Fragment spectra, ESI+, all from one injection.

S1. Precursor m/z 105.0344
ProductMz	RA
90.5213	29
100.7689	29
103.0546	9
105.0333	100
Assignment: Ion formula probably C7H5O+. Possibly formed in the source. Elutes at 281 s.

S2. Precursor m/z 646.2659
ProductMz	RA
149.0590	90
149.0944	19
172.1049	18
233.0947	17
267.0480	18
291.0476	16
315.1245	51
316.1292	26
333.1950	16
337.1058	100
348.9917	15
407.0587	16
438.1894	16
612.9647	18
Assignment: Tentatively Diethylene glycol dibenzoate, O=C(OCCOCCOC(=O)c1ccccc1)c1ccccc1 (C18H18O5, [2M+NH4]+). This ion alone may not settle the call. Elutes at 300 s.
Fragment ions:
- 149.0590 C9H9O2+
- 233.0947 C17H13O+
- 267.0480 C12H11O7+
- 291.0476 C14H11O7+
- 315.1245 C21H17NO2+•
- 316.1292 C18H20O5+•
- 337.1058 C20H17O5+
- 438.1894 C25H28NO6+

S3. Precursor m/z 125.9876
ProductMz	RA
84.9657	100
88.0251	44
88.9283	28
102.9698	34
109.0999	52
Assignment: Likely inorganic or metal-containing ion. Elutes at 314 s.

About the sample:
Sample origin: Homo sapiens
Instrument: maXis
Preparation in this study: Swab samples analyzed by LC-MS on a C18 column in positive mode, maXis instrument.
Method: C18 column, positive mode, maXis
Material: skin swab, foot
Data set: Surferbiome London
Accession: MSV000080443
